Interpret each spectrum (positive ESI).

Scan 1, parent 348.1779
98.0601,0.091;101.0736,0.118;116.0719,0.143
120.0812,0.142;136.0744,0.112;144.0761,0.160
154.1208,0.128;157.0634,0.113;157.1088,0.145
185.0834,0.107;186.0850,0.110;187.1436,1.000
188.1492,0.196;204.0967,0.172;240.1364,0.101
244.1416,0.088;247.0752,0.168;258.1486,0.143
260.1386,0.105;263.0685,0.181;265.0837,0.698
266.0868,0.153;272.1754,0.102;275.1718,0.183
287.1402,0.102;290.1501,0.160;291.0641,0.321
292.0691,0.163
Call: Fragments with one fitting formula: 120.0812 C8H10N+. It comes off at 3.3 min.

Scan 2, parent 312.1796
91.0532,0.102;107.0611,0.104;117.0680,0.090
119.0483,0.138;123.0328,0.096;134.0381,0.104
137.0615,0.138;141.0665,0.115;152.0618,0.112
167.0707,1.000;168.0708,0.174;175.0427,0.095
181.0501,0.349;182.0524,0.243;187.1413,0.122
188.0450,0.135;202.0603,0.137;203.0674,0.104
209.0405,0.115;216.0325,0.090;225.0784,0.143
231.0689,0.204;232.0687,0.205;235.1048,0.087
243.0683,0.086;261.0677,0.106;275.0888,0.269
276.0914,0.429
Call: Best ion formula, uncertain: C16H26NO5+. Much of the strong signal is not assigned to this ion. It comes off at 2.9 min.

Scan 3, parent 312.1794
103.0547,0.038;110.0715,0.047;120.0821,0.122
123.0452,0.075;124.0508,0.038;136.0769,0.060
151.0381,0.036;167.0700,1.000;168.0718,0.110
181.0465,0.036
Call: Best ion formula, uncertain: C16H26NO5+. It comes off at 3.1 min.
Peak formulas, by exact mass: 167.0700: C9H11O3+

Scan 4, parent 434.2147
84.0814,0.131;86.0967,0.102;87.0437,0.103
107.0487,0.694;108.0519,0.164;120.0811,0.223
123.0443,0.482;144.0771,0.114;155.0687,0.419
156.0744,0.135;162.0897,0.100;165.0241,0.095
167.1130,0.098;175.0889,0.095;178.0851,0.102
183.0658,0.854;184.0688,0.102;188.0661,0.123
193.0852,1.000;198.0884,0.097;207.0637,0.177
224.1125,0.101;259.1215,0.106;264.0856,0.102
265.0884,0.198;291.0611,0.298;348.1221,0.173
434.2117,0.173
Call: Best ion formula, uncertain: C23H32NO7+. It comes off at 3.4 min.
Peak formulas, by exact mass: 434.2117: C23H32NO7+ precursor; 264.0856: C13H14NO5+; 224.1125: C8H18NO6+; 207.0637: C11H11O4+; 193.0852: C11H13O3+; 178.0851: C10H12NO2+; 162.0897: C10H12NO+; 155.0687: C8H11O3+; 123.0443: C7H7O2+; 120.0811: C8H10N+; 107.0487: C7H7O+; 87.0437: C4H7O2+; 86.0967: C5H12N+; 84.0814: C5H10N+

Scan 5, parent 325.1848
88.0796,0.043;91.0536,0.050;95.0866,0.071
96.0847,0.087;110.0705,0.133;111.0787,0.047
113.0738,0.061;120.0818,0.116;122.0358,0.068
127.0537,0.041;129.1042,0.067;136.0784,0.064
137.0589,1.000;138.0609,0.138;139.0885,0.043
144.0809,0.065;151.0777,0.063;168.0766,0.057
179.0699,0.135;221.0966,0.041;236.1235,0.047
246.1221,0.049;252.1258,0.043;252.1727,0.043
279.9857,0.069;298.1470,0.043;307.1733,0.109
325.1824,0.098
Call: Neutral losses: H2O to 307.1733. Fragments with one fitting formula: 144.0809 C10H10N+, 91.0536 C7H7+. Formula candidates: C15H25N4O4+ (score 0.10, explains 59%). It comes off at 2.7 min.

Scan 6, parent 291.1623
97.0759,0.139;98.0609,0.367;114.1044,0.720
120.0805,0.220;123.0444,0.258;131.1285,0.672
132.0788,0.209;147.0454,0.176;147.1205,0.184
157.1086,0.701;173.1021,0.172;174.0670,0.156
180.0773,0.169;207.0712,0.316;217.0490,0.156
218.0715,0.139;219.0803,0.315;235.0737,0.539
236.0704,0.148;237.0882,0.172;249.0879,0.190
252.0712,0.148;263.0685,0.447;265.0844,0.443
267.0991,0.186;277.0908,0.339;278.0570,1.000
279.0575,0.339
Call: Fragments with one fitting formula: 131.1285 C5H15N4+, 120.0805 C8H10N+, 97.0759 C5H9N2+. Commonly read as 120.0805 (phenylalanine immonium), though other structures fit. It comes off at 3.3 min.

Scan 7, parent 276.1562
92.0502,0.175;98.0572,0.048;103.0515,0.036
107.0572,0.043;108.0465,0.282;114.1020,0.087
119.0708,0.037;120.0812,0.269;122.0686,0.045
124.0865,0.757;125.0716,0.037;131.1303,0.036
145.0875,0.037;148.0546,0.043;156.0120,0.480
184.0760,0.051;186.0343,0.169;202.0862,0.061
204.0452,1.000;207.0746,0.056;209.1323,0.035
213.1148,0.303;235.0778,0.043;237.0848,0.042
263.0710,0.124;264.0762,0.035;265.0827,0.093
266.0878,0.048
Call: Fragments with one fitting formula: 120.0812 C8H10N+, 92.0502 C6H6N+. Commonly read as 120.0812 (phenylalanine immonium), though other structures fit. It comes off at 3.2 min.

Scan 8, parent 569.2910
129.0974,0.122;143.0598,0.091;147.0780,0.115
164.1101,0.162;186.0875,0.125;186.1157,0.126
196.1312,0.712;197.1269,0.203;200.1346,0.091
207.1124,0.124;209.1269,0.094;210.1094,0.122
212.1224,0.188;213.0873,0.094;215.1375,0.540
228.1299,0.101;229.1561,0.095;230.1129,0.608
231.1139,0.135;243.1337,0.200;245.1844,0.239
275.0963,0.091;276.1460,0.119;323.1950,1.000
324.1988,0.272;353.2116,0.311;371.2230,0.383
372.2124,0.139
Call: Best ion formula, uncertain: C25H41N6O9+. The call may need more than this one scan. It comes off at 3.0 min.
Peak formulas, by exact mass: 323.1950: C17H27N2O4+; 275.0963: C9H15N4O6+; 245.1844: C12H25N2O3+; 230.1129: C9H16N3O4+; 228.1299: C5H18N5O5+; 215.1375: C10H19N2O3+; 212.1224: C6H18N3O5+; 209.1269: C11H17N2O2+; 207.1124: C11H15N2O2+; 197.1269: C10H17N2O2+; 196.1312: C11H18NO2+; 143.0598: C9H7N2+
Ranked candidates for C25H40N6O9 [M+H]+: CCC(C)C(NC(=O)C(CCC(=O)O)NC(=O)C1CCCN1C(=O)C1CCCN1)C(=O)NC(CC(N)=O)C(=O)O (0.11); something else (0.89)

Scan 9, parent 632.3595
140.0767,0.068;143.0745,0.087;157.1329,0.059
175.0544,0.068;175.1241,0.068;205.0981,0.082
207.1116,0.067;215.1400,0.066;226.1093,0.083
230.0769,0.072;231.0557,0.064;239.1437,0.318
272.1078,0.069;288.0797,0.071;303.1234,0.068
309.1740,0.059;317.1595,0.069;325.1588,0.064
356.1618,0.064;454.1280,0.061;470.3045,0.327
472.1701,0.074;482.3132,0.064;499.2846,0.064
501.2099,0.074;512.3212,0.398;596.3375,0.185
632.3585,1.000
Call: Neutral losses: 2 H2O to 596.3375, C6H10O5 to 470.3045. It comes off at 2.9 min.

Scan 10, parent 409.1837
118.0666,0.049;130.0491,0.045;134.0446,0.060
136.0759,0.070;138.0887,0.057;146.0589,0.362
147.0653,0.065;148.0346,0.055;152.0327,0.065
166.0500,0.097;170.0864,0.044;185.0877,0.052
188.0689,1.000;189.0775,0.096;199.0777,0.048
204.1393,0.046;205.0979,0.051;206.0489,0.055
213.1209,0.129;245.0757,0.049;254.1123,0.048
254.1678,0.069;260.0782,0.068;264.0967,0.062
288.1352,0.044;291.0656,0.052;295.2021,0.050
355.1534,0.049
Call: Likely formula C22H24N4O4 ([M+H]+, ion C22H25N4O4+). It comes off at 2.5 min.
Peak formulas, by exact mass: 355.1534: C22H19N4O+ (3 H2O lost); 291.0656: C18H11O4+; 264.0967: C12H14N3O4+; 254.1123: C11H16N3O4+; 213.1209: C10H17N2O3+; 188.0689: C11H10NO2+; 166.0500: C8H8NO3+; 152.0327: C7H6NO3+; 148.0346: C3H6N3O4+; 146.0589: C9H8NO+; 136.0759: C8H10NO+; 134.0446: C4H8NO4+; 130.0491: C5H8NO3+

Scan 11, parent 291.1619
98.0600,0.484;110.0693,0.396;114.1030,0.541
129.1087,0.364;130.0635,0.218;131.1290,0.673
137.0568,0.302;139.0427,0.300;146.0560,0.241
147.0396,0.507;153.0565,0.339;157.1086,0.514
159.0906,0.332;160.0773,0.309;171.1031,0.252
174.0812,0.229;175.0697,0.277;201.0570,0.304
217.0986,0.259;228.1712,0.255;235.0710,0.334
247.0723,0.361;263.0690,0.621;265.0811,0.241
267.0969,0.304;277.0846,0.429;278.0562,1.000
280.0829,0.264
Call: Neutral losses: C6H10O5 to 129.1087. Fragments with one fitting formula: 131.1290 C5H15N4+. It comes off at 3.3 min.

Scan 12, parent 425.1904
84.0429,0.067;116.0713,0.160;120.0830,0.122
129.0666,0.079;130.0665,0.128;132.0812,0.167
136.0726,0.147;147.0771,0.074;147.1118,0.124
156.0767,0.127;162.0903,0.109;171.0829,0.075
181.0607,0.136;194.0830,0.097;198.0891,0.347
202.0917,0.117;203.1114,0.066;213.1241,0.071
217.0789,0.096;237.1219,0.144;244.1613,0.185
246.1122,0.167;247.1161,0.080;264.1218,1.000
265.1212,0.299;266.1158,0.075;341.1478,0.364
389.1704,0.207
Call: Likely formula C20H28N2O8 ([M+H]+, ion C20H29N2O8+). A better scan would help confirm this. It comes off at 2.9 min.
Peak formulas, by exact mass: 389.1704: C20H25N2O6+ (2 H2O lost); 341.1478: C19H21N2O4+ (CH8O4 lost); 266.1158: C17H16NO2+; 265.1212: C18H17O2+; 264.1218: C14H18NO4+; 246.1122: C14H16NO3+; 237.1219: C12H17N2O3+; 217.0789: C8H13N2O5+; 198.0891: C13H12NO+; 181.0607: C8H9N2O3+; 162.0903: C10H12NO+; 147.1118: C6H15N2O2+; 132.0812: C9H10N+; 116.0713: C5H10NO2+; 84.0429: C4H6NO+
Ranked candidates for C20H28N2O8 [M+H]+: O=C(CNC(Cc1ccccc1)C(=O)N1CCCC1C(=O)O)C(O)C(O)C(O)CO (in silico) (0.17); O=C(O)C1CCCN1C(=O)C(Cc1ccccc1)NCC1(O)OC(CO)C(O)C1O (in silico) (0.04); something else (0.79)

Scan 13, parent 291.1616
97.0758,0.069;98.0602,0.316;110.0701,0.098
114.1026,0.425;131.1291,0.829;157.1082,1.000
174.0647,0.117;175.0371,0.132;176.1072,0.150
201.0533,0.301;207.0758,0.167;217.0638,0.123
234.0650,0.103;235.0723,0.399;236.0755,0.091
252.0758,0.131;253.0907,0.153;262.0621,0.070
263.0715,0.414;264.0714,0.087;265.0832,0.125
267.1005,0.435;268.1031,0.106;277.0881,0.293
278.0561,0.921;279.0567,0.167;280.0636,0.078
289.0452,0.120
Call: Fragments with one fitting formula: 131.1291 C5H15N4+, 97.0758 C5H9N2+. It comes off at 3.4 min.

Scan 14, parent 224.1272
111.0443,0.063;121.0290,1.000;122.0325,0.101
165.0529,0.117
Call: Best ion formula, uncertain: C12H18NO3+. Likely class: Benzene and substituted derivatives. It comes off at 1.8 min.
Peak formulas, by exact mass: 165.0529: C9H9O3+ (C3H9N lost); 121.0290: C7H5O2+; 111.0443: C6H7O2+
Ranked candidates for C12H18NO3 [M]+: 4-Hydroxybenzoylcholine, C[N+](C)(C)CCOC(=O)c1ccc(O)cc1 (0.08); 2-(3-hydroxybenzoyl)oxyethyl-trimethylazanium, C[N+](C)(C)CCOC(=O)c1cccc(O)c1 (0.07); something else (0.85)

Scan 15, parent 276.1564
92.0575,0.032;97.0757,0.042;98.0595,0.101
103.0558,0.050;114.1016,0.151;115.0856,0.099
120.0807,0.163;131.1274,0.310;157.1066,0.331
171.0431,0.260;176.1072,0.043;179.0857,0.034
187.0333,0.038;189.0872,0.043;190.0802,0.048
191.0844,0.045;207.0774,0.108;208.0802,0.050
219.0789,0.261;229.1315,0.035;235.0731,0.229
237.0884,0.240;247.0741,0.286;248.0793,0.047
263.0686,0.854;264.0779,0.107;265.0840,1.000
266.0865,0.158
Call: Fragments with one fitting formula: 131.1274 C5H15N4+, 120.0807 C8H10N+, 115.0856 C5H11N2O+. Commonly read as 120.0807 (phenylalanine immonium), though other structures fit. It comes off at 3.4 min.

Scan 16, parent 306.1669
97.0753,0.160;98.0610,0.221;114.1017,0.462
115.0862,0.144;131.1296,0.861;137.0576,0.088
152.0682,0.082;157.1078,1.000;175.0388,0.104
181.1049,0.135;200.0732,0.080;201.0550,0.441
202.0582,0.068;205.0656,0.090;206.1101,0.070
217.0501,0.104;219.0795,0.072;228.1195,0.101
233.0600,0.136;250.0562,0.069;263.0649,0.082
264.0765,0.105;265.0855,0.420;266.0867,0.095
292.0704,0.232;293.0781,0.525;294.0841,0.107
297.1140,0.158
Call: Neutral losses: C6H6 to 228.1195. Fragments with one fitting formula: 131.1296 C5H15N4+, 115.0862 C5H11N2O+, 97.0753 C5H9N2+. It comes off at 3.4 min.

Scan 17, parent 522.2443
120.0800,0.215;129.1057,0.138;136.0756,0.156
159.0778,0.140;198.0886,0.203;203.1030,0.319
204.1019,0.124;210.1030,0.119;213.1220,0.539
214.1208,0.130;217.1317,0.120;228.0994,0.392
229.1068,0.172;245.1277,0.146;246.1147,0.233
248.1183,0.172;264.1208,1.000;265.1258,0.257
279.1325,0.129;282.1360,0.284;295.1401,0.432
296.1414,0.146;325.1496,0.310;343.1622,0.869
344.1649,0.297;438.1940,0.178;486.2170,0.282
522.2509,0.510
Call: Fragments with one fitting formula: 120.0800 C8H10N+. Commonly read as 120.0800 (phenylalanine immonium), though other structures fit. It comes off at 3.3 min.

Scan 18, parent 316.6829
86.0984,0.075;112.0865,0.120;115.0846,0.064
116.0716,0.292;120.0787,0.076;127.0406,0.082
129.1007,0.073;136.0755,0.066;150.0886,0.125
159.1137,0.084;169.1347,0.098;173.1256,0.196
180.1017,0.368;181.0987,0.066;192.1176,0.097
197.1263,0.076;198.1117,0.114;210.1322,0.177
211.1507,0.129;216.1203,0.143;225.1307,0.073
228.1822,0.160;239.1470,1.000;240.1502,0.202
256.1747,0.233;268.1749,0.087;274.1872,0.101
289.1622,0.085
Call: Fragments with one fitting formula: 115.0846 C5H11N2O+. It comes off at 2.9 min.

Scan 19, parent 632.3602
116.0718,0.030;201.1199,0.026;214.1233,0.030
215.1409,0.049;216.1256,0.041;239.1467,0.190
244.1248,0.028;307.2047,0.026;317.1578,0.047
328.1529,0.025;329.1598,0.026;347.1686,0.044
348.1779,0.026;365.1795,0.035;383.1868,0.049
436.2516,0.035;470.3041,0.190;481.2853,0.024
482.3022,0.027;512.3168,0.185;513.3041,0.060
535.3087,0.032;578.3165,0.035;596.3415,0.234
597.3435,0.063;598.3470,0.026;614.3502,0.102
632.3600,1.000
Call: Neutral losses: H2O to 614.3502, 2 H2O to 596.3415. Formula candidates: C31H54NO12+ (score 0.63, explains 93%). If right, neutral C31H53NO12, [M+H]+. Under C31H54NO12+: fragments: 614.3502 C31H52NO11+, 596.3415 C31H50NO10+, 578.3165 C27H48NO12+, 535.3087 C26H47O11+, 513.3041 C27H45O9+, 512.3168 C27H46NO8+, 436.2516 C20H38NO9+, 383.1868 C16H31O10+, 365.1795 C16H29O9+, 347.1686 C16H27O8+, 328.1529 C19H22NO4+, 317.1578 C15H25O7+, 307.2047 C22H27O+, 239.1467 C10H23O6+, 215.1409 C15H19O+, 214.1233 C14H16NO+. It comes off at 2.9 min.

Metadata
Organisms in the study include: Homo sapiens, Bacteria
Acquired on: Orbitrap Fusion
Preparation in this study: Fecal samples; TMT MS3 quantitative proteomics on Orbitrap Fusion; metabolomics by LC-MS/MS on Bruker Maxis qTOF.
Dataset: UC Severity Multiomics MSV000082094
Keywords: Ulcerative Colitis, Metaproteomics, Quantitative Proteomics
MassIVE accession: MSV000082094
